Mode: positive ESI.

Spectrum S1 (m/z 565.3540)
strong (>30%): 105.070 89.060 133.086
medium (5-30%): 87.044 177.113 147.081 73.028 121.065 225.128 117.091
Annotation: By mass alone: 121.065 C8H9O+, 117.091 C6H13O2+, 105.070 C8H9+, 89.060 C4H9O2+, 87.044 C4H7O2+, 73.028 C3H5O2+. Possible markers: 89.060 (polyethylene glycol unit). tR 605 s.

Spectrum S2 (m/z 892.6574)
strong (>30%): 103.075 [C5H11O2+] 105.070 [C8H9+] 161.117 [C8H17O3+] 147.080 [C10H11O+] 133.086
medium (5-30%): 225.128 [C16H17O+] 101.060 [C5H9O2+] 117.091 [C6H13O2+] 219.160 [C11H23O4+] 121.065 [C8H9O+]
Annotation: Ion C44H94NO16+, likely [M+NH4]+ of C44H90O16; structure open. A better scan would help confirm this. tR 607 s.

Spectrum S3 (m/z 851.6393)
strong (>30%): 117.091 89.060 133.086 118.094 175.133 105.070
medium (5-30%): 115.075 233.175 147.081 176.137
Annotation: By mass alone: 117.091 C6H13O2+, 115.075 C6H11O2+, 105.070 C8H9+, 89.060 C4H9O2+. Possible markers: 89.060 (polyethylene glycol unit). tR 609 s.

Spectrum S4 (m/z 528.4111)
strong (>30%): 89.060 [C4H9O2+] 133.086
medium (5-30%): 371.230 177.113 [C8H17O4+] 71.086 [C5H11+] 85.101 [C6H13+] 87.044 [C4H7O2+] 327.203 73.028 [C3H5O2+]
Annotation: Tentatively CCCCCCCCCCOCCOCCOCCOCCOCCOCCOCCOCCO or a related isomer (C26H54O9, [M+NH4]+). tR 611 s.
Candidates for C26H54O9 [M+NH4]+, with the chance of each: CCCCCCCCCCOCCOCCOCCOCCOCCOCCOCCOCCO, p=68% | something else, p=32%

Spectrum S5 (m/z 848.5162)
strong (>30%): 117.091 [C6H13O2+] 105.070 [C8H9+] 175.133 [C9H19O3+] 233.176 [C12H25O4+] 147.081 [C10H11O+] 225.128 [C16H17O+] 89.060 133.086 115.075 [C6H11O2+]
medium (5-30%): 149.096 [C10H13O+]
Annotation: Best ion formula, uncertain: C46H74NO13+. A better scan would help confirm this. tR 609 s.

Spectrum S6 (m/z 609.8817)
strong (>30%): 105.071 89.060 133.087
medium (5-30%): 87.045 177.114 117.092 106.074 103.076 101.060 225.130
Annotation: By mass alone: 105.071 C8H9+, 103.076 C5H11O2+, 101.060 C5H9O2+, 89.060 C4H9O2+, 87.045 C4H7O2+. Possible markers: 89.060 (polyethylene glycol unit). tR 606 s.

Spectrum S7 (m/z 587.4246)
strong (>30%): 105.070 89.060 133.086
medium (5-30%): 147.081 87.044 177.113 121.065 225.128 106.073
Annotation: By mass alone: 121.065 C8H9O+, 105.070 C8H9+, 89.060 C4H9O2+, 87.044 C4H7O2+. Possible markers: 89.060 (polyethylene glycol unit). tR 605 s.

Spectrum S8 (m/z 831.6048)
strong (>30%): 117.091 [C6H13O2+] 175.133 [C9H19O3+]
medium (5-30%): 115.075 [C6H11O2+] 233.175 [C12H25O4+] 97.065 [C6H9O+] 89.059 [C4H9O2+] 99.080 [C6H11O+] 133.086
weak (<5%): 101.096 [C6H13O+]
Annotation: [M+H]+ of C42H86O15, probably CC(O)COC(C)COC(C)COC(C)COC(C)COC(C)COC(C)COC(C)COC(C)COC(C)COC(C)COC(C)COC(C)COC(C)CO. tR 606 s.
Candidates for C42H86O15 [M+H]+, with the chance of each: CC(O)COC(C)COC(C)COC(C)COC(C)COC(C)COC(C)COC(C)COC(C)COC(C)COC(C)COC(C)COC(C)COC(C)CO, p=74% | OCCCOCCCOCCCOCCCOCCCOCCCOCCCOCCCOCCCOCCCOCCCOCCCOCCCOCCCO, p=3% | something else, p=23%

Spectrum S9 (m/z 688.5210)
strong (>30%): 89.059 [C4H9O2+] 133.086 173.154 [C10H21O2+]
medium (5-30%): 117.091 [C6H13O2+] 115.112 [C7H15O+] 87.044 [C4H7O2+] 103.075 [C5H11O2+] 503.308 [C22H47O12+] 177.112 [C8H17O4+] 147.102 [C7H15O3+]
Annotation: Ion C34H74NO12+, likely [M+NH4]+ of C34H70O12; structure open. Likely class: Organooxygen compounds. tR 608 s.
Candidates for C34H70O12 [M+NH4]+, with the chance of each: CCCCCCCCCCCCOCCOCCOCCOCCOCCOCCOCCOCCOCCOCCOCCO, p=8% | CCCCCCOCCOCCOCCOCCOCCOCCOCCOCCOCCOCCOCCOCCCCCC, p=7% | something else, p=85%

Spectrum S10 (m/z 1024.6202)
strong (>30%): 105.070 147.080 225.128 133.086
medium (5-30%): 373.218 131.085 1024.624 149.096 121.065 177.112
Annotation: By mass alone: 149.096 C10H13O+, 131.085 C10H11+, 121.065 C8H9O+, 105.070 C8H9+. tR 608 s.

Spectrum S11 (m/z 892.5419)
strong (>30%): 105.070 [C8H9+] 147.081 [C10H11O+] 225.128 [C16H17O+] 133.086
medium (5-30%): 373.217 [C26H29O2+] 149.096 [C10H13O+] 121.065 [C8H9O+] 131.086 [C10H11+] 177.112 249.128 [C18H17O+]
Annotation: Best ion formula, uncertain: C48H78NO14+. tR 610 s.
Candidates for C48H74O14 [M+NH4]+, with the chance of each: CC(c1ccccc1)c1ccc(OCCOCCOCCOCCOCCOCCOCCOCCOCCOCCOCCOCCOCCO)c(C(C)c2ccccc2)c1, p=23% | something else, p=77%

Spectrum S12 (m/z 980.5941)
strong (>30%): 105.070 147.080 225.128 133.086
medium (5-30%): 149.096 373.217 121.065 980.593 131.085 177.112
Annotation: By mass alone: 149.096 C10H13O+, 131.085 C10H11+, 121.065 C8H9O+, 105.070 C8H9+. tR 608 s.

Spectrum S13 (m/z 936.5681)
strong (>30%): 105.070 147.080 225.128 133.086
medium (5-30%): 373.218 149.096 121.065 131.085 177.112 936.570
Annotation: By mass alone: 149.096 C10H13O+, 131.085 C10H11+, 121.065 C8H9O+, 105.070 C8H9+. tR 609 s.

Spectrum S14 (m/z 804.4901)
strong (>30%): 105.070 [C8H9+] 89.060 225.128 [C16H17O+] 133.086 147.081 [C10H11O+]
medium (5-30%): 121.065 [C8H9O+] 149.096 [C10H13O+] 373.216 [C26H29O2+] 177.112 131.086 [C10H11+]
Annotation: Ion C44H70NO12+, likely [M+NH4]+ of C44H66O12; structure open. tR 611 s.

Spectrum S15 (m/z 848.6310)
strong (>30%): 117.091 [C6H13O2+] 175.133 [C9H19O3+] 233.175 [C12H25O4+]
medium (5-30%): 115.075 [C6H11O2+] 291.217 [C15H31O5+] 848.624 [precursor] 97.065 [C6H9O+] 99.080 [C6H11O+]
weak (<5%): 349.258 [C18H37O6+] 101.096 [C6H13O+]
Annotation: Tentatively CC(O)COC(C)COC(C)COC(C)COC(C)COC(C)COC(C)COC(C)COC(C)COC(C)COC(C)COC(C)COC(C)COC(C)CO (C42H86O15, [M+NH4]+). Likely class: Organooxygen compounds. tR 607 s.
Candidates for C42H86O15 [M+NH4]+, with the chance of each: CC(O)COC(C)COC(C)COC(C)COC(C)COC(C)COC(C)COC(C)COC(C)COC(C)COC(C)COC(C)COC(C)COC(C)CO, p=54% | something else, p=46%

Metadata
Organism or sample type: Escherichia coli
Instrument: Orbitrap ID-X
Preparation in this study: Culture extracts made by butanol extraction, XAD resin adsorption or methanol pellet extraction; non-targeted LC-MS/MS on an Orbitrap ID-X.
Extract: XAD resin
Method: Orbitrap ID-X LC-MS/MS
Project: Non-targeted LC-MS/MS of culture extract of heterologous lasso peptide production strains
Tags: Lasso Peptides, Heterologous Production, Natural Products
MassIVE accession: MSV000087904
